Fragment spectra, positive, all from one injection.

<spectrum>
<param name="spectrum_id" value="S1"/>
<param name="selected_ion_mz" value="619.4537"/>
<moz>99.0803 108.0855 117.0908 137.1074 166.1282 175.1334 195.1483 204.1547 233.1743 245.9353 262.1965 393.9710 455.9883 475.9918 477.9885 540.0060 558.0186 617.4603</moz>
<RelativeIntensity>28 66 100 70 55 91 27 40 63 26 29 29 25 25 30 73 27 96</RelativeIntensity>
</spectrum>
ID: Fragments with one fitting formula: 137.1074 C8H13N2+, 117.0908 C6H13O2+, 99.0803 C6H11O+. Formula: undetermined. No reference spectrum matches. It comes off at 448 s.

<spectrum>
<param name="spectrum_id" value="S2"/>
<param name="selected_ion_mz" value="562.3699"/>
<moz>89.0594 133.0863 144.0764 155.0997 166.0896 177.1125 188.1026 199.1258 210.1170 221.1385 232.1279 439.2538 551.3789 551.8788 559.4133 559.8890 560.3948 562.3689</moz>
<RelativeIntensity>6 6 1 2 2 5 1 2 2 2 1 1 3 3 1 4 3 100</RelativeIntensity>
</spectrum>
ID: Fragments with one fitting formula: 144.0764 C5H10N3O2+, 133.0863 C6H13O3+, 89.0594 C4H9O2+. Often a marker: 133.0863 (polyethylene glycol unit), 89.0594 (polyethylene glycol unit); isomers are possible. Formula: undetermined. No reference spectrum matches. It comes off at 448 s.

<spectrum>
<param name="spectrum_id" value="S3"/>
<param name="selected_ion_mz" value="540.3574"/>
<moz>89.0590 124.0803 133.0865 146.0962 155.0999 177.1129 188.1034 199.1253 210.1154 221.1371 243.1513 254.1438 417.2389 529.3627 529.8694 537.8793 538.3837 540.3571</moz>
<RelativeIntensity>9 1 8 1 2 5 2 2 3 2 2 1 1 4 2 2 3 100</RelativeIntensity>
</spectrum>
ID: Fragments with one fitting formula: 146.0962 C10H12N+, 133.0865 C6H13O3+. Often a marker: 133.0865 (polyethylene glycol unit); isomers are possible. Formula: undetermined. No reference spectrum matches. It comes off at 449 s.

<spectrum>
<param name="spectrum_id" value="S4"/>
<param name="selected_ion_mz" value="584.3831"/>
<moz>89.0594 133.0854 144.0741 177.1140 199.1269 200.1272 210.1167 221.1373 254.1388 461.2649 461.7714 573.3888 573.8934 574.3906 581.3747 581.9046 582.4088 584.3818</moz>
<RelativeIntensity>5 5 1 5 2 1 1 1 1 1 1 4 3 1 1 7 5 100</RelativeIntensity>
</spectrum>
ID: Fragments with one fitting formula: 89.0594 C4H9O2+. Often a marker: 89.0594 (polyethylene glycol unit); isomers are possible. Formula: undetermined. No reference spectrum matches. It comes off at 449 s.

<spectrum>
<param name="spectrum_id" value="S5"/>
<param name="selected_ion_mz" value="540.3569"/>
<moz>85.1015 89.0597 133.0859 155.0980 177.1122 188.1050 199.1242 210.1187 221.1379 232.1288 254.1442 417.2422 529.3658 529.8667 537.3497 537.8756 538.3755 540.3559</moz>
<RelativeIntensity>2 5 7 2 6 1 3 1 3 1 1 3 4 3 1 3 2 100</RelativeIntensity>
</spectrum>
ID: Fragments with one fitting formula: 133.0859 C6H13O3+, 89.0597 C4H9O2+, 85.1015 C6H13+. Often a marker: 133.0859 (polyethylene glycol unit), 89.0597 (polyethylene glycol unit); isomers are possible. Formula: undetermined. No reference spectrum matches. It comes off at 449 s.

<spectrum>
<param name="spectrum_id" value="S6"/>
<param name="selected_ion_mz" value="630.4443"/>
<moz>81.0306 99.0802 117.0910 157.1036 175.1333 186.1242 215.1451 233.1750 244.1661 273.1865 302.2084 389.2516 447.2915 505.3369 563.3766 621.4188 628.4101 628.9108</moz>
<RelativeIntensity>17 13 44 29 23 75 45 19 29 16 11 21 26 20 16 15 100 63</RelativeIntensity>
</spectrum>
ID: Fragments with one fitting formula: 117.0910 C6H13O2+, 99.0802 C6H11O+. Formula: undetermined. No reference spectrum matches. It comes off at 449 s.

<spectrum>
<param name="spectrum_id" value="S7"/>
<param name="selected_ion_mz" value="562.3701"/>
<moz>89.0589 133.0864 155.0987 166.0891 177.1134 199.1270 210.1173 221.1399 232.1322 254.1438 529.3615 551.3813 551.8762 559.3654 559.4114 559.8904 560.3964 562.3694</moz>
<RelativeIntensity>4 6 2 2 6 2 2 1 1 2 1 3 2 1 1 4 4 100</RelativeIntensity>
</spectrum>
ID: Fragments with one fitting formula: 133.0864 C6H13O3+. Often a marker: 133.0864 (polyethylene glycol unit); isomers are possible. Formula: undetermined. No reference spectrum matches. It comes off at 450 s.

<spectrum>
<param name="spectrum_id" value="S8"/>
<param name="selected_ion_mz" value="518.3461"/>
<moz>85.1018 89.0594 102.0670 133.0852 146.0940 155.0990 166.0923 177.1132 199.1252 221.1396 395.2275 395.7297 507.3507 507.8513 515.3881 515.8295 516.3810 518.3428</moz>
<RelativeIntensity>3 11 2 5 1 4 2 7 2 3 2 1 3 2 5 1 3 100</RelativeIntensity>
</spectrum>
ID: Fragments with one fitting formula: 89.0594 C4H9O2+, 85.1018 C6H13+. Often a marker: 89.0594 (polyethylene glycol unit); isomers are possible. Formula: undetermined. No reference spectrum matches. It comes off at 450 s.

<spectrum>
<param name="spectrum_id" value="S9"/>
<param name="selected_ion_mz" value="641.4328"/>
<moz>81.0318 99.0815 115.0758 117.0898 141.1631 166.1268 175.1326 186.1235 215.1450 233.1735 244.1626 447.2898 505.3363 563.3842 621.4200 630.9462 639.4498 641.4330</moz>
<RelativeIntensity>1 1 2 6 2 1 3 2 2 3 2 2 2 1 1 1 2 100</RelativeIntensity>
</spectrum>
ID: Neutral losses: C6H6 to 563.3842. Fragments with one fitting formula: 115.0758 C6H11O2+. Formula: undetermined. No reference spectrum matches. It comes off at 450 s.

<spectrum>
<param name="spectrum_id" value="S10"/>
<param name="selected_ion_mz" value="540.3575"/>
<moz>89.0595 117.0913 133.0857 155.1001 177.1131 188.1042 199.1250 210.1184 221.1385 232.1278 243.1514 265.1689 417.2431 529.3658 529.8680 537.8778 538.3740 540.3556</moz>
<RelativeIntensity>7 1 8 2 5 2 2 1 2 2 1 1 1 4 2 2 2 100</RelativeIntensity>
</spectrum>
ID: Fragments with one fitting formula: 133.0857 C6H13O3+, 117.0913 C6H13O2+, 89.0595 C4H9O2+. Often a marker: 133.0857 (polyethylene glycol unit), 89.0595 (polyethylene glycol unit); isomers are possible. Formula: undetermined. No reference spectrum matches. It comes off at 450 s.

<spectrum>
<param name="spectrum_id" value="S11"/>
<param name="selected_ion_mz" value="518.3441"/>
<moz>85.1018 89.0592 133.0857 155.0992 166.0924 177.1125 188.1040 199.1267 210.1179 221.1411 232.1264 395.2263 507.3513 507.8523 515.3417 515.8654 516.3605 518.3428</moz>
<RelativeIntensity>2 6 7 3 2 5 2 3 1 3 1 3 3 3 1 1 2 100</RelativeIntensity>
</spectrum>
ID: Fragments with one fitting formula: 133.0857 C6H13O3+, 89.0592 C4H9O2+, 85.1018 C6H13+. Often a marker: 133.0857 (polyethylene glycol unit), 89.0592 (polyethylene glycol unit); isomers are possible. Formula: undetermined. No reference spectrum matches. It comes off at 451 s.

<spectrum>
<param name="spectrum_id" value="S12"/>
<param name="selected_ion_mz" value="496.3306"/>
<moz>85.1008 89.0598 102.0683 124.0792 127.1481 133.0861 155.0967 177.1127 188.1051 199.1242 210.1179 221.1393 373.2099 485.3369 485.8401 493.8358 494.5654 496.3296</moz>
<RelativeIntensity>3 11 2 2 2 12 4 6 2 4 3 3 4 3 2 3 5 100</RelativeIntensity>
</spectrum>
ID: Fragments with one fitting formula: 133.0861 C6H13O3+, 127.1481 C9H19+, 89.0598 C4H9O2+, 85.1008 C6H13+. Often a marker: 133.0861 (polyethylene glycol unit), 89.0598 (polyethylene glycol unit); isomers are possible. Formula: undetermined. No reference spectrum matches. It comes off at 451 s.

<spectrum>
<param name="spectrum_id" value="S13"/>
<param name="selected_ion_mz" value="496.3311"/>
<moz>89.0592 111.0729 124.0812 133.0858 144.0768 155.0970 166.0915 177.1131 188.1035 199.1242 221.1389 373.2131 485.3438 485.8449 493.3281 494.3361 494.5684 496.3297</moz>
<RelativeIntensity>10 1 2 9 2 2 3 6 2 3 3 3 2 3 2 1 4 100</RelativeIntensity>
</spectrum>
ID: Fragments with one fitting formula: 144.0768 C5H10N3O2+, 133.0858 C6H13O3+, 89.0592 C4H9O2+. Often a marker: 133.0858 (polyethylene glycol unit), 89.0592 (polyethylene glycol unit); isomers are possible. Formula: undetermined. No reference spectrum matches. It comes off at 452 s.

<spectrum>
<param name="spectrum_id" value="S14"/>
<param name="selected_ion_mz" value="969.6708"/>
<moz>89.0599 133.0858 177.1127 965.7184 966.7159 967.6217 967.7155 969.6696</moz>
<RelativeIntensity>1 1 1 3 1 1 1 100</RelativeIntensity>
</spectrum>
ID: Fragments with one fitting formula: 133.0858 C6H13O3+, 89.0599 C4H9O2+. Often a marker: 133.0858 (polyethylene glycol unit), 89.0599 (polyethylene glycol unit); isomers are possible. Formula: undetermined. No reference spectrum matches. It comes off at 452 s.

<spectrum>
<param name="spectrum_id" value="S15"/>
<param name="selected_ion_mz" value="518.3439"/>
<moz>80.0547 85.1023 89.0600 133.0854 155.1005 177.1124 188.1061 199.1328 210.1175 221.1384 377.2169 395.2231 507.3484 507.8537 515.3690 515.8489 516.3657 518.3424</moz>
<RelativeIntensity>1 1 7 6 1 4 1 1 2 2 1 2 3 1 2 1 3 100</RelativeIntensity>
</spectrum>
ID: Fragments with one fitting formula: 89.0600 C4H9O2+. Often a marker: 89.0600 (polyethylene glycol unit); isomers are possible. Formula: undetermined. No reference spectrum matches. It comes off at 452 s.
